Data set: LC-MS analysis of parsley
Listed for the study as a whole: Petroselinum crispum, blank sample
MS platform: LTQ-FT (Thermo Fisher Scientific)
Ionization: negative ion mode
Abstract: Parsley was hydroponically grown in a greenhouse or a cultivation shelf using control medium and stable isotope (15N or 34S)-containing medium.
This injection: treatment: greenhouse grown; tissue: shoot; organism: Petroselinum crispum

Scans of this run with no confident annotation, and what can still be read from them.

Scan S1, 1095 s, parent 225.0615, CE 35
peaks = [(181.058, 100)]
Tentative composition C7H13O8-. A better scan would help confirm this. Some main peaks are unassigned, so the spectrum may be mixed. The spectrum may be mixed.

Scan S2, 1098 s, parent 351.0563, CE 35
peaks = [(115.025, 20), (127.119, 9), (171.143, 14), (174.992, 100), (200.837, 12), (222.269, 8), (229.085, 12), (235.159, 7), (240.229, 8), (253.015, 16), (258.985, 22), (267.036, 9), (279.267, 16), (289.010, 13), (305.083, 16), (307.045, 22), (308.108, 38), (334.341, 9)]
Tentative composition C12H15O12-. This ion alone may not settle the call. Some main peaks are unassigned, so the spectrum may be mixed.

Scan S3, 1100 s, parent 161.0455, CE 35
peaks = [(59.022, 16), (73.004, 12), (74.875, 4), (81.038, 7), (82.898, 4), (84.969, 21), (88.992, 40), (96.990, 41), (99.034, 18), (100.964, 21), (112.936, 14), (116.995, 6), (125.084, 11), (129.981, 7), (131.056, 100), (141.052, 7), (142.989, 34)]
Tentative composition C6H9O5-. Some main peaks are unassigned, so the spectrum may be mixed.

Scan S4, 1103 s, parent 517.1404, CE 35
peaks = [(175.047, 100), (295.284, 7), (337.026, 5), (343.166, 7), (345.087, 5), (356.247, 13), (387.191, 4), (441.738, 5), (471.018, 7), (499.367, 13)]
Tentative composition C18H29O17-. A better scan would help confirm this.

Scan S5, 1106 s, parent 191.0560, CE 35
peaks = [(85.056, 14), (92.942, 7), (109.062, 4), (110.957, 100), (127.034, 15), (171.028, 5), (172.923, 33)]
The ion is C7H11O6-. Some main peaks are unassigned, so the spectrum may be mixed. The spectrum may be mixed.

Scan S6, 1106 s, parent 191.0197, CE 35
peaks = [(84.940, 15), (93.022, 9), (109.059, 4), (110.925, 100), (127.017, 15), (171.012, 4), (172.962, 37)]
Tentative composition C6H7O7-. A better scan would help confirm this. Some main peaks are unassigned, so the spectrum may be mixed. The spectrum may be mixed.

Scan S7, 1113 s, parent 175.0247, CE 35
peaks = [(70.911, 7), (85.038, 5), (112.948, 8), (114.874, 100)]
Tentative composition C6H7O6-. A better scan would help confirm this. Some main peaks are unassigned, so the spectrum may be mixed.

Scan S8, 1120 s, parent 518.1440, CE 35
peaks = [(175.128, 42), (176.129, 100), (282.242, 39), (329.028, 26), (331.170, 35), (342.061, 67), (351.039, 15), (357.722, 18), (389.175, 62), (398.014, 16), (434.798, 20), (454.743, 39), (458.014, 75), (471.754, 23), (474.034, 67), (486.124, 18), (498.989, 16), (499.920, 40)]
Tentative composition C18H29O17-. What was isolated is the M+1 isotope of that ion. The spectrum may be mixed.

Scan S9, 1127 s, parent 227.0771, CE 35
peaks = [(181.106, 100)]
Tentative composition C7H15O8-. This ion alone may not settle the call. Some main peaks are unassigned, so the spectrum may be mixed.

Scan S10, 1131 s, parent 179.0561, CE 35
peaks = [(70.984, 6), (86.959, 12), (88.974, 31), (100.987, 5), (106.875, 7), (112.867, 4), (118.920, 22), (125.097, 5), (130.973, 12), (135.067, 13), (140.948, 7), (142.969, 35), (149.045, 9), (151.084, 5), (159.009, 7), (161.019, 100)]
Tentative composition C6H11O6-. Some main peaks are unassigned, so the spectrum may be mixed.

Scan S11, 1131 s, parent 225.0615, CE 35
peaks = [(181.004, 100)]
Tentative composition C7H13O8-. A better scan would help confirm this. Some main peaks are unassigned, so the spectrum may be mixed.

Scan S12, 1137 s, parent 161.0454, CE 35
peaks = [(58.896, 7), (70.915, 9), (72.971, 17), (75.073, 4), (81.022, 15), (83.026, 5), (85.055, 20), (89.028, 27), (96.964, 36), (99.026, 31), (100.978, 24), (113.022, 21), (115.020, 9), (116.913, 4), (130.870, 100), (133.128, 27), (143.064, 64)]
Tentative composition C6H9O5-. This ion alone may not settle the call. Some main peaks are unassigned, so the spectrum may be mixed.

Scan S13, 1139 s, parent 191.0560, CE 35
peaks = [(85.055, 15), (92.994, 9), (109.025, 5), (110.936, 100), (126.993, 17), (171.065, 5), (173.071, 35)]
Tentative composition C7H11O6-. Some main peaks are unassigned, so the spectrum may be mixed. The spectrum may be mixed.

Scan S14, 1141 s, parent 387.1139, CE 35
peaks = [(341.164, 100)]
Tentative composition C13H23O13-. A better scan would help confirm this. Some main peaks are unassigned, so the spectrum may be mixed.

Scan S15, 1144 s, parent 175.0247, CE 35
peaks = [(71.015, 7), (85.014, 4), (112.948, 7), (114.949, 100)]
Tentative composition C6H7O6-. Some main peaks are unassigned, so the spectrum may be mixed.

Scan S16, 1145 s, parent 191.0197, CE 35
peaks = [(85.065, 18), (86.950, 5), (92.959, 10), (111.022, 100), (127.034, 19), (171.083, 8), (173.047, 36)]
Tentative composition C6H7O7-. A better scan would help confirm this. Some main peaks are unassigned, so the spectrum may be mixed. The spectrum may be mixed.

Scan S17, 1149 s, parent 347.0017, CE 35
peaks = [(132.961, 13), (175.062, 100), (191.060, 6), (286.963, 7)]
Reads as inorganic or metal-containing ion. A better scan would help confirm this. (p = 0.78)

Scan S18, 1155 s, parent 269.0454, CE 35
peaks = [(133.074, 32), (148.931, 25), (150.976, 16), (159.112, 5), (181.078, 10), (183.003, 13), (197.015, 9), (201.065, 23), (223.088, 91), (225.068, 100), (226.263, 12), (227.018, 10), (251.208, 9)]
Tentative composition C15H9O5-. A better scan would help confirm this. Some main peaks are unassigned, so the spectrum may be mixed.

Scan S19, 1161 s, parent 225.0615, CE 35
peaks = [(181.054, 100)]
Tentative composition C7H13O8-. A better scan would help confirm this. Some main peaks are unassigned, so the spectrum may be mixed.

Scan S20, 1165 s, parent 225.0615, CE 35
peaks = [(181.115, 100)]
Tentative composition C7H13O8-. A better scan would help confirm this. Some main peaks are unassigned, so the spectrum may be mixed. The spectrum may be mixed.

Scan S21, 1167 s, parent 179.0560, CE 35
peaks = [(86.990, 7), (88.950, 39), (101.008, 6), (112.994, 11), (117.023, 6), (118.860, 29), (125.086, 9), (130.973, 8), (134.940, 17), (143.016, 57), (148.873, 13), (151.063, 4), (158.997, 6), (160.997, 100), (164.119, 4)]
Tentative composition C6H11O6-. A better scan would help confirm this. Some main peaks are unassigned, so the spectrum may be mixed.

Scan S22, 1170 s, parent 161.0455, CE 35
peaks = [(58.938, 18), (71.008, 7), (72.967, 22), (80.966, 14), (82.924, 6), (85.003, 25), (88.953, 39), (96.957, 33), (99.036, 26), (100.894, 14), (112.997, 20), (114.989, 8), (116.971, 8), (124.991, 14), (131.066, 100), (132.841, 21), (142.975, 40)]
Tentative composition C6H9O5-. A better scan would help confirm this. Some main peaks are unassigned, so the spectrum may be mixed.

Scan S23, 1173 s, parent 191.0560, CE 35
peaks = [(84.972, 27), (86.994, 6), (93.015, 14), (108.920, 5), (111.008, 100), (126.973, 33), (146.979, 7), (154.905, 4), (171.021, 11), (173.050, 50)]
Ion C7H11O6-, likely [M-H]- of C7H12O6; structure open. Some main peaks are unassigned, so the spectrum may be mixed. The spectrum may be mixed.

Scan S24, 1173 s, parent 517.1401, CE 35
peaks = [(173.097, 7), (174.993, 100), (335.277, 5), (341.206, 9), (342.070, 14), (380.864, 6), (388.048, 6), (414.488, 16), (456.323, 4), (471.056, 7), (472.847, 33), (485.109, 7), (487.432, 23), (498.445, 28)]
Tentative composition C18H29O17-. A better scan would help confirm this. Some main peaks are unassigned, so the spectrum may be mixed.

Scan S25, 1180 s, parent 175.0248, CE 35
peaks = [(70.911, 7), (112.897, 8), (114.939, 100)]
Tentative composition C6H7O6-. Some main peaks are unassigned, so the spectrum may be mixed.
